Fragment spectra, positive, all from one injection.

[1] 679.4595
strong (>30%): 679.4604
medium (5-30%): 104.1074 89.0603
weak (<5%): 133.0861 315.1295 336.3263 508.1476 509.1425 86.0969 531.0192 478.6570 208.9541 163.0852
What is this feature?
Low-mass fragments fit 133.0861 C6H13O3+, 104.1074 C5H14NO+, 89.0603 C4H9O2+, 86.0969 C5H12N+. Often a marker: 133.0861 (polyethylene glycol unit), 104.1074 (choline), 89.0603 (polyethylene glycol unit); isomers are possible. Elutes at 1341 s.

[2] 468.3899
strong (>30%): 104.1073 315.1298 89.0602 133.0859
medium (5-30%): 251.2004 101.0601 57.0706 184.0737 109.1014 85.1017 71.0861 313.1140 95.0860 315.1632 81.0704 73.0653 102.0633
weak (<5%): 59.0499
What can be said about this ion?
Ion formula probably C24H54NO7+. Likely class: Organooxygen compounds. Estimated probability 0.83. Elutes at 1342 s.
Annotated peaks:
- m/z 251.2004 C16H27O2+
- m/z 109.1014 C8H13+
- m/z 101.0601 C5H9O2+
- m/z 95.0860 C7H11+
- m/z 85.1017 C6H13+
- m/z 81.0704 C6H9+
- m/z 73.0653 C4H9O+
- m/z 71.0861 C5H11+
- m/z 57.0706 C4H9+

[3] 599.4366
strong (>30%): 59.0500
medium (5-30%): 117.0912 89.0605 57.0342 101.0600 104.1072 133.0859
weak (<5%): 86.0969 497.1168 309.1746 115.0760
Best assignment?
[M+H]+ of C30H62O11; a weak lead is CC(O)COC(C)COC(C)COC(C)COC(C)COCC(C)OCC(C)OCC(C)OCC(C)OCC(C)O or something close to it. Likely class: Organooxygen compounds. Estimated probability 0.52. Elutes at 1342 s.
Candidates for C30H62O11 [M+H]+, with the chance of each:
- 0.30 PPG (10), CC(O)COC(C)COC(C)COC(C)COC(C)COC(C)COC(C)COC(C)COC(C)COC(C)CO
- 0.13 CC(O)COC(C)COC(C)COC(C)COC(C)COCC(C)OCC(C)OCC(C)OCC(C)OCC(C)O
- 0.57 not listed
Annotated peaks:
- m/z 133.0859 C6H13O3+
- m/z 117.0912 C6H13O2+
- m/z 101.0600 C5H9O2+
- m/z 89.0605 C4H9O2+
- m/z 59.0500 C3H7O+
- m/z 57.0342 C3H5O+

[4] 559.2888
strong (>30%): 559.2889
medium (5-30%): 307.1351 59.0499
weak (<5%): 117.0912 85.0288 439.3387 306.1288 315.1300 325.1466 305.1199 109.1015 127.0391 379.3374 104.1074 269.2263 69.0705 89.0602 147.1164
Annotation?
Low-mass fragments fit 127.0391 C6H7O3+, 117.0912 C6H13O2+, 109.1015 C8H13+, 104.1074 C5H14NO+, 85.0288 C4H5O2+. Elutes at 1346 s.

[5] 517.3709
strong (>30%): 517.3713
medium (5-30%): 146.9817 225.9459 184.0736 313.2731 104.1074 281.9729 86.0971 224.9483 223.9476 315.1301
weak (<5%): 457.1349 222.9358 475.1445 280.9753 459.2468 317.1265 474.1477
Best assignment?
Low-mass fragments fit 104.1074 C5H14NO+, 86.0971 C5H12N+. Often a marker: 104.1074 (choline); isomers are possible. Elutes at 1348 s.

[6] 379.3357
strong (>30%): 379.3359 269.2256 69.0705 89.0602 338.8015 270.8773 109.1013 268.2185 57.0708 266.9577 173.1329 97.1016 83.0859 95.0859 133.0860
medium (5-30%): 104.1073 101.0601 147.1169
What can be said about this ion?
Ion formula probably C28H43+. The call may need more than this one scan. Elutes at 1348 s.

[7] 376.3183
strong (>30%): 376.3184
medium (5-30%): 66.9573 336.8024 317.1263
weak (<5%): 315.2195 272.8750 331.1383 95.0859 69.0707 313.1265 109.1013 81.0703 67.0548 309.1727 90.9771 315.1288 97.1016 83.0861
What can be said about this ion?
The ion is C22H43NNaO2+. This ion alone may not settle the call. Elutes at 1349 s.

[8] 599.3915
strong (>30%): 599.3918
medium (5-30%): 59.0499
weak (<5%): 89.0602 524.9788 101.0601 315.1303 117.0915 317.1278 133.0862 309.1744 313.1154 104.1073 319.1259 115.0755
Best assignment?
Low-mass fragments fit 133.0862 C6H13O3+, 117.0915 C6H13O2+, 115.0755 C6H11O2+, 104.1073 C5H14NO+, 101.0601 C5H9O2+, 89.0602 C4H9O2+. Often a marker: 89.0602 (polyethylene glycol unit); isomers are possible. Elutes at 1350 s.

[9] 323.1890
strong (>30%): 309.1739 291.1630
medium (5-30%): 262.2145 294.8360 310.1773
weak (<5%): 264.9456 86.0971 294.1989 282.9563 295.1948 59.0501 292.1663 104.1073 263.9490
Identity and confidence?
Formula candidates: C15H31O5S+, score 0.33. Neutral losses: CH4O to 291.1630. Elutes at 1351 s.

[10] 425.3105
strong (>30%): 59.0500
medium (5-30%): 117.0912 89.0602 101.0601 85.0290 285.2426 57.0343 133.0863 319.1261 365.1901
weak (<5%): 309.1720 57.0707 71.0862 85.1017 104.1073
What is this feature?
[M+H]+ of C21H44O8; best candidate, uncertain: PPG (7), CC(O)COC(C)COC(C)COC(C)COC(C)COC(C)COC(C)CO. Likely class: Organooxygen compounds. Estimated probability 0.69. Elutes at 1351 s.
Candidates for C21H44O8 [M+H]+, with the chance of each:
- 0.69 PPG (7), CC(O)COC(C)COC(C)COC(C)COC(C)COC(C)COC(C)CO
- 0.31 not listed
Annotated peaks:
- m/z 133.0863 C6H13O3+
- m/z 117.0912 C6H13O2+
- m/z 101.0601 C5H9O2+
- m/z 89.0602 C4H9O2+
- m/z 85.0290 C4H5O2+
- m/z 59.0500 C3H7O+
- m/z 57.0707 C4H9+
- m/z 57.0343 C3H5O+

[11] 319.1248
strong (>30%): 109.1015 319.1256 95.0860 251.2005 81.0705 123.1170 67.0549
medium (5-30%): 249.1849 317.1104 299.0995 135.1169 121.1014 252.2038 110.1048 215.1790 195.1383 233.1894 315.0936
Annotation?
Low-mass fragments fit 135.1169 C10H15+, 123.1170 C9H15+, 121.1014 C9H13+, 109.1015 C8H13+, 95.0860 C7H11+, 81.0705 C6H9+, 67.0549 C5H7+. Elutes at 1352 s.

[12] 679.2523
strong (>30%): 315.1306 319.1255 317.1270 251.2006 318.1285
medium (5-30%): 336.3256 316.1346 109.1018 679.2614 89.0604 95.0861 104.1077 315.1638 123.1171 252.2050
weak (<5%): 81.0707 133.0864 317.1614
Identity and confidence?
Low-mass fragments fit 123.1171 C9H15+, 109.1018 C8H13+, 104.1077 C5H14NO+, 95.0861 C7H11+, 89.0604 C4H9O2+. Elutes at 1353 s.

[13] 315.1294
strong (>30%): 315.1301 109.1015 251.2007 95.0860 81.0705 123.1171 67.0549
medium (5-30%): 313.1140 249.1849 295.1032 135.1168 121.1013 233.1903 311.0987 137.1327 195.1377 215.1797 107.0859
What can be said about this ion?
Low-mass fragments fit 109.1015 C8H13+, 107.0859 C8H11+, 95.0860 C7H11+, 81.0705 C6H9+, 67.0549 C5H7+. Elutes at 1354 s.

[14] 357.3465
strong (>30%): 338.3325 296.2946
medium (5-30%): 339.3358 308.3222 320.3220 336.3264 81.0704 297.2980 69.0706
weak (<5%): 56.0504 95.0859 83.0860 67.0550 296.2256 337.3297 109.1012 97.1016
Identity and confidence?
Low-mass fragments fit 81.0704 C6H9+, 69.0706 C5H9+. Elutes at 1356 s.

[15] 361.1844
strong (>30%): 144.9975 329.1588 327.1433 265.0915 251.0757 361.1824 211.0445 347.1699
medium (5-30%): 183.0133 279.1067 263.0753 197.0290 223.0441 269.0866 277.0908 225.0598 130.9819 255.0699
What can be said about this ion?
Neutral losses: CH4O to 329.1588. Elutes at 1356 s.

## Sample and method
Organism or sample type: Bathymodiolus puteoserpentis
Acquired on: Q Exactive
Preparation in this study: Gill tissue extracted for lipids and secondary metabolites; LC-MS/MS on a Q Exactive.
Material: gill tissue
Project: Bathymodiolus comp
